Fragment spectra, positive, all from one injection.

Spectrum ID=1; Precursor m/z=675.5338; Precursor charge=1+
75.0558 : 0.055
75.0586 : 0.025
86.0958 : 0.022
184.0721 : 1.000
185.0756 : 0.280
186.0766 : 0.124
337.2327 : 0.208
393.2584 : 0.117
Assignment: Lipid SM 32:2;O2 (C37H73N2O6P, [M+H]+); chains and positions are not fixed. What was isolated is the M+2 isotope of that ion. The spectrum may be mixed. Elutes at 9.6 min. Collision energy 27.

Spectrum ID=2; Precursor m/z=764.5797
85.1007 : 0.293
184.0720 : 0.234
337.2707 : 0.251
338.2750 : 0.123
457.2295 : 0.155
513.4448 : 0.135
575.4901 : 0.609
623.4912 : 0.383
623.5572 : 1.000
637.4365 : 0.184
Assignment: Tentative composition C41H83NO9P+. Elutes at 9.7 min. Collision energy 27.
Peak formulas, by exact mass: m/z 85.1007 C6H13+; m/z 184.0720 C5H15NO4P+; m/z 337.2707 C21H37O3+; m/z 623.5572 C39H75O5+

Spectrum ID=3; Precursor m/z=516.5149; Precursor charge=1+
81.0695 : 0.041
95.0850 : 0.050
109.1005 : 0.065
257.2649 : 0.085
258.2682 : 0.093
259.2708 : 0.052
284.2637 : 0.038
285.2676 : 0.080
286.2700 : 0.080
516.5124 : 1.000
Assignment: Fragments with one fitting formula: 109.1005 C8H13+, 95.0850 C7H11+, 81.0695 C6H9+. The spectrum may be mixed. Elutes at 9.7 min. Collision energy 27.

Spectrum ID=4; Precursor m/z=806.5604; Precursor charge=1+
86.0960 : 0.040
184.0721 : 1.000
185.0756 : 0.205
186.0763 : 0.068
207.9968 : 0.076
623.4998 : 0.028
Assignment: Probably PC 38:7, C46H78NO8P, as [M+H]+. What was isolated is the M+2 isotope of that ion. Elutes at 9.8 min. Collision energy 27.

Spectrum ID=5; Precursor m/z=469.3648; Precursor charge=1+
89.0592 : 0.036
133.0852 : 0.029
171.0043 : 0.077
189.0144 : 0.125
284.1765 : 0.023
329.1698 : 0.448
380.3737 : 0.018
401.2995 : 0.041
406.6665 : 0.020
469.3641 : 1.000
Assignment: Fragments with one fitting formula: 133.0852 C6H13O3+, 89.0592 C4H9O2+. Elutes at 9.8 min. Collision energy 27.

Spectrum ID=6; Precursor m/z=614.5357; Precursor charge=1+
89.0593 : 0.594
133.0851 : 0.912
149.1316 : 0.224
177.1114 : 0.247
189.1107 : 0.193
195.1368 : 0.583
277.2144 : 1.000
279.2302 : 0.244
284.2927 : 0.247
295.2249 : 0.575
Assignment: Tentative composition C36H72NO6+. The call may need more than this one scan. The spectrum may be mixed. Elutes at 9.8 min. Collision energy 27.
Peak formulas, by exact mass: m/z 149.1316 C11H17+; m/z 189.1107 C9H17O4+; m/z 195.1368 C12H19O2+; m/z 277.2144 C18H29O2+; m/z 279.2302 C18H31O2+; m/z 284.2927 C18H38NO+; m/z 295.2249 C18H31O3+

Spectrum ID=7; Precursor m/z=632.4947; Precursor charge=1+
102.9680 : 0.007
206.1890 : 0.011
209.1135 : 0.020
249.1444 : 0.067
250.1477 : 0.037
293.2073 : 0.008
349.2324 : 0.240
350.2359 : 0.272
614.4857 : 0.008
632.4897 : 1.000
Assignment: Tentative composition C37H68NaO6+. What was isolated is the M+1 isotope of that ion. Elutes at 9.9 min. Collision energy 27.

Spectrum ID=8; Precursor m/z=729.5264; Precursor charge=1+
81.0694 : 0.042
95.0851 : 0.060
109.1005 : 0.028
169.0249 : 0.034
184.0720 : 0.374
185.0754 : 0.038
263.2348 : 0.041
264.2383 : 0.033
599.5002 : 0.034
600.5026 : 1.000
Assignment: Ion formula C40H75NO8P+; adduct and structure open. What was isolated is the M+1 isotope of that ion. Elutes at 10.0 min. Collision energy 27.

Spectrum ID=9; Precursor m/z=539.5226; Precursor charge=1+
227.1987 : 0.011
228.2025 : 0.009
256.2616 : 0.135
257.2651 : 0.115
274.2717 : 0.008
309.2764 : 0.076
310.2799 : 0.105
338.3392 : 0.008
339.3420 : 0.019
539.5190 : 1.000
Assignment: Ion formula C34H68NO3+; adduct and structure open. What was isolated is the M+1 isotope of that ion. Elutes at 10.0 min. Collision energy 27.

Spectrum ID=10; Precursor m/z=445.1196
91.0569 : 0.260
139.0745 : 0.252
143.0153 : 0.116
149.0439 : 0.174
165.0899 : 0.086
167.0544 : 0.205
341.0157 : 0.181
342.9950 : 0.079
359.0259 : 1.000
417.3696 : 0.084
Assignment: Tentative composition C20H26KN2O5S+. The spectrum may be mixed. Elutes at 10.3 min. Collision energy 27.

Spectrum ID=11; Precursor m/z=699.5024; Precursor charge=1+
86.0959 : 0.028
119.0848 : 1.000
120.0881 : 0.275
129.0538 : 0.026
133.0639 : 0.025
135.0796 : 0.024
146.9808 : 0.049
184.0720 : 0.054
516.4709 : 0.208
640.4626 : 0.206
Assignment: Tentative composition C42H68NO7+. What was isolated is the M+1 isotope of that ion. Elutes at 10.3 min. Collision energy 27.

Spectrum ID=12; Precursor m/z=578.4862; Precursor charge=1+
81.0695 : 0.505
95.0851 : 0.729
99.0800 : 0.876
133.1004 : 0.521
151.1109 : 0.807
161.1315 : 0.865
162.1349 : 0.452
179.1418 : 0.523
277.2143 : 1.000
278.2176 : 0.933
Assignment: Fragments with one fitting formula: 161.1315 C12H17+, 151.1109 C10H15O+, 133.1004 C10H13+, 99.0800 C6H11O+, 95.0851 C7H11+, 81.0695 C6H9+. Elutes at 10.5 min. Collision energy 27.

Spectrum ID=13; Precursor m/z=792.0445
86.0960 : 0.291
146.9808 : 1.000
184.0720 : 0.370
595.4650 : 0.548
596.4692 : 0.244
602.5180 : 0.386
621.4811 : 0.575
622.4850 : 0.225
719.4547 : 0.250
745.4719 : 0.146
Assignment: Fragments with one fitting formula: 86.0960 C5H12N+. Elutes at 10.5 min. Collision energy 27.

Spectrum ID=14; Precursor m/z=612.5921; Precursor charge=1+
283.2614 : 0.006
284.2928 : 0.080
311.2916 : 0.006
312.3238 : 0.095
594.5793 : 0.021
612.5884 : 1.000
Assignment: Tentatively the lipid Cer 38:0;O3 (C38H77NO4, [M+H]+). Elutes at 10.8 min. Collision energy 27.
Peak formulas, by exact mass: m/z 283.2614 C18H35O2+; m/z 284.2928 C18H38NO+; m/z 311.2916 C20H39O2+; m/z 312.3238 C20H42NO+; m/z 594.5793 C38H76NO3+ loss of H2O; m/z 612.5884 precursor

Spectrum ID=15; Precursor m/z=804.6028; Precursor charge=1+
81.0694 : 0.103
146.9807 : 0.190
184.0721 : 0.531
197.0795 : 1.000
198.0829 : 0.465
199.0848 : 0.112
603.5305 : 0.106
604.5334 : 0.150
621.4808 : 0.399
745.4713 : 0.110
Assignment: Fragments with one fitting formula: 81.0694 C6H9+. Elutes at 11.6 min. Collision energy 27.

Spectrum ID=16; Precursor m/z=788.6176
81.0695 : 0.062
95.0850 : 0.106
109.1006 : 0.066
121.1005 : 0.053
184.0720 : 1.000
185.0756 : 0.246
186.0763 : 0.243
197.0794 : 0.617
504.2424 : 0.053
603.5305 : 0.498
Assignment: Probably PC 36:1, C44H86NO8P, as [M+H]+. The spectrum may be mixed. Elutes at 11.7 min. Collision energy 27.
Peak formulas, by exact mass: m/z 81.0695 C6H9+; m/z 95.0850 C7H11+; m/z 109.1006 C8H13+; m/z 121.1005 C9H13+; m/z 184.0720 C5H15NO4P+; m/z 197.0794 C10H13O4+; m/z 603.5305 C39H71O4+

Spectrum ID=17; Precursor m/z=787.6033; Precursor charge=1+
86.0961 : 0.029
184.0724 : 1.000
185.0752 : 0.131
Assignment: Ion formula C44H85NO8P+; adduct and structure open. Class: Glycerophospholipids. What was isolated is the M+1 isotope of that ion. Elutes at 11.8 min. Collision energy 27.

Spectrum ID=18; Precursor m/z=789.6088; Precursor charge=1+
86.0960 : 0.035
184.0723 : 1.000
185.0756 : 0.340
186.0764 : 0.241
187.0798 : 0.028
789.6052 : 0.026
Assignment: Tentative composition C43H86N2O8P+. Another ion of the same compound would help confirm this. Elutes at 12.0 min. Collision energy 27.
Peak formulas, by exact mass: m/z 184.0723 C5H15NO4P+; m/z 789.6052 precursor

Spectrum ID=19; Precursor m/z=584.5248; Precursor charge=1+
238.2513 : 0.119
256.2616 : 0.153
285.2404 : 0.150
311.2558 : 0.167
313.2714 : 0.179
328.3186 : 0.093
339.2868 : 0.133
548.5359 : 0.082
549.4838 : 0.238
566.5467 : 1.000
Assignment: Ion formula C35H70NO5+; adduct and structure open. Class: Glycerolipids. Elutes at 12.0 min. Collision energy 27.
Peak formulas, by exact mass: m/z 238.2513 C16H32N+; m/z 256.2616 C16H34NO+; m/z 285.2404 C17H33O3+; m/z 311.2558 C19H35O3+; m/z 313.2714 C19H37O3+; m/z 328.3186 C20H42NO2+; m/z 339.2868 C21H39O3+; m/z 549.4838 C35H65O4+ loss of H2O + NH3

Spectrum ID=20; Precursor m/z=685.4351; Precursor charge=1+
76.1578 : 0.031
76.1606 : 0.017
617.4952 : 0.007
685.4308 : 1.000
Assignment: Ion formula C42H63NaO4P+; adduct and structure open. Another ion of the same compound would help confirm this. Elutes at 12.1 min. Collision energy 27.

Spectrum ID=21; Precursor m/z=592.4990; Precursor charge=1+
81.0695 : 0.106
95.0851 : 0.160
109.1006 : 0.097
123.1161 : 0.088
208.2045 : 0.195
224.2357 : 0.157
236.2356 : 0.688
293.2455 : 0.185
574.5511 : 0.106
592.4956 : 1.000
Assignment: Tentative composition C35H68NaO5+. What was isolated is the M+1 isotope of that ion. The spectrum may be mixed. Elutes at 12.5 min. Collision energy 27.

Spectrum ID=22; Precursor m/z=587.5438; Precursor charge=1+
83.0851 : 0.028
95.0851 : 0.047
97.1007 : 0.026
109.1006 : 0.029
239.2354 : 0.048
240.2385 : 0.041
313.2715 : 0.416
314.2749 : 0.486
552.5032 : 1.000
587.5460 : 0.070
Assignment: Ion formula C35H72NO5+; adduct and structure open. What was isolated is the M+1 isotope of that ion. Elutes at 12.5 min. Collision energy 27.

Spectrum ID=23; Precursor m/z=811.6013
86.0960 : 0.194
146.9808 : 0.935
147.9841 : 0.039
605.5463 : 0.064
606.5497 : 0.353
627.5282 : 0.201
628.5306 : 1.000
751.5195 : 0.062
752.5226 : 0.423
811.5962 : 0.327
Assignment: Losses from the precursor: C3H9N to 752.5226. Fragments with one fitting formula: 86.0960 C5H12N+. Elutes at 12.8 min. Collision energy 27.

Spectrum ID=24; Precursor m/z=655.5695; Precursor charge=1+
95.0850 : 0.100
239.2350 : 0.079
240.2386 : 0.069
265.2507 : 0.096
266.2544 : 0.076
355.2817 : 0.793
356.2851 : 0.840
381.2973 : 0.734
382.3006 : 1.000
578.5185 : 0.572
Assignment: Ion formula C39H76NO6+; adduct and structure open. What was isolated is the M+1 isotope of that ion. Elutes at 12.9 min. Collision energy 27.

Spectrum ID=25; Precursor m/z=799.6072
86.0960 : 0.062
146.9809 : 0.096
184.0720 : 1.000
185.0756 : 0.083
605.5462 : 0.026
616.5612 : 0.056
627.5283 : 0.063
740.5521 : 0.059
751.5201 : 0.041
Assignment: Likely multiply charged ion. Another ion of the same compound would help confirm this. The spectrum may be mixed. Elutes at 12.9 min. Collision energy 27.

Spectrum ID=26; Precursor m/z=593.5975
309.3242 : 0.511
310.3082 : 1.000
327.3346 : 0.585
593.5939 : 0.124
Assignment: [M+H]+ of C38H76N2O2; probably CCCCCCCCCCCCCCCCCC(=O)NCCNC(=O)CCCCCCCCCCCCCCCCC or a near isomer. Elutes at 13.0 min. Collision energy 27.
Ranked candidates for C38H76N2O2 [M+H]+: CCCCCCCCCCCCCCCCCC(=O)NCCNC(=O)CCCCCCCCCCCCCCCCC, p=75%; not listed, p=25%
Peak formulas, by exact mass: m/z 309.3242 C20H41N2+; m/z 310.3082 C20H40NO+; m/z 327.3346 C20H43N2O+; m/z 593.5939 precursor

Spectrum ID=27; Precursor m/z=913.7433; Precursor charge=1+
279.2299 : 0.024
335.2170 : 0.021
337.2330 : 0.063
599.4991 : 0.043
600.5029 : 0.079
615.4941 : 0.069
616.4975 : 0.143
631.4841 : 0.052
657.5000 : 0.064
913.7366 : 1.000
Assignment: Tentative composition C55H102NaO8+. Elutes at 13.4 min. Collision energy 27.
Peak formulas, by exact mass: m/z 279.2299 C18H31O2+; m/z 335.2170 C18H32NaO4+; m/z 337.2330 C18H34NaO4+; m/z 657.5000 C39H70NaO6+; m/z 913.7366 precursor

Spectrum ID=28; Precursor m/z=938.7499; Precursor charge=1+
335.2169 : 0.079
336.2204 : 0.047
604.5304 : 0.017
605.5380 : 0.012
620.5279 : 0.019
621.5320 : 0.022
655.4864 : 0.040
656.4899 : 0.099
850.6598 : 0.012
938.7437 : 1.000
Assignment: Tentative composition C57H102NaO8+. What was isolated is the M+1 isotope of that ion. Elutes at 13.5 min. Collision energy 27.

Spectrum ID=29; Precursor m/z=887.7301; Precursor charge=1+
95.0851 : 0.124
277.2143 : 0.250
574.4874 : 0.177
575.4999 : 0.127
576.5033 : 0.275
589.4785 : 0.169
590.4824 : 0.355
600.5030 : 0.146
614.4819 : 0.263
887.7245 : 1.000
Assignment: Tentative composition C53H100NaO8+. The spectrum may be mixed. Elutes at 13.5 min. Collision energy 27.
Peak formulas, by exact mass: m/z 95.0851 C7H11+; m/z 277.2143 C18H29O2+; m/z 614.4819 C37H67NaO5+•; m/z 887.7245 precursor

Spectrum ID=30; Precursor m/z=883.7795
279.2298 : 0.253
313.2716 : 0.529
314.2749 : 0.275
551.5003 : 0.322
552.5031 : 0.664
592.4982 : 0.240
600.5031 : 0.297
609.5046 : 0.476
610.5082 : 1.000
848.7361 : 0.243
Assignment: Tentative composition C53H104NO8+. What was isolated is the M+1 isotope of that ion. Elutes at 13.5 min. Collision energy 27.

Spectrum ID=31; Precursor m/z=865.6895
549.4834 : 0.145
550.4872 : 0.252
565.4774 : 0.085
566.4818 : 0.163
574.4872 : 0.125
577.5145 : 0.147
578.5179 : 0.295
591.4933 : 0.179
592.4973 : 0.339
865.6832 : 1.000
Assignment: Tentative composition C53H94NaO7+. This scan alone may not settle the call. Elutes at 13.6 min. Collision energy 27.

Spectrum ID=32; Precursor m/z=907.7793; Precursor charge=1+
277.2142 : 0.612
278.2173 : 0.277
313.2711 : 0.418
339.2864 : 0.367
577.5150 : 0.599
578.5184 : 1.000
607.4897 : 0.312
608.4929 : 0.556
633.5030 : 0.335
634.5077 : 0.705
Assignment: Tentative composition C55H104NO8+. What was isolated is the M+1 isotope of that ion. Elutes at 13.6 min. Collision energy 27.

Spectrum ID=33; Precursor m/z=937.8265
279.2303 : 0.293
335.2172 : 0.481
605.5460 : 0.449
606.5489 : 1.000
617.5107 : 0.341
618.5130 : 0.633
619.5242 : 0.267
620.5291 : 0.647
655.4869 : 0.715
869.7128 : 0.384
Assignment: Ion formula C57H110NO8+; adduct and structure open. What was isolated is the M+1 isotope of that ion. Elutes at 13.7 min. Collision energy 27.

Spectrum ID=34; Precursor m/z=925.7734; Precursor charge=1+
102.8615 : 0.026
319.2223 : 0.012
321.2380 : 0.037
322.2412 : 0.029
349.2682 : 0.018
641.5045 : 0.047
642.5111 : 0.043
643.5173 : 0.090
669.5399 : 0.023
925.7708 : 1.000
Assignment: Tentative composition C57H104NaO7+. What was isolated is the M+2 isotope of that ion. Elutes at 14.2 min. Collision energy 27.

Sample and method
Species: Helicoverpa armigera
Instrument: Thermo Fusion Tribrid Orbitrap
This injection: medium: artificial diet; method: positive mode; treatment: artificial diet (control); time: late response (48 h); material: whole larvae; chromatography: Reversed phase; ACQUITY UPLC HSS T3 (100 x 2.1mm,1.8um)
Title: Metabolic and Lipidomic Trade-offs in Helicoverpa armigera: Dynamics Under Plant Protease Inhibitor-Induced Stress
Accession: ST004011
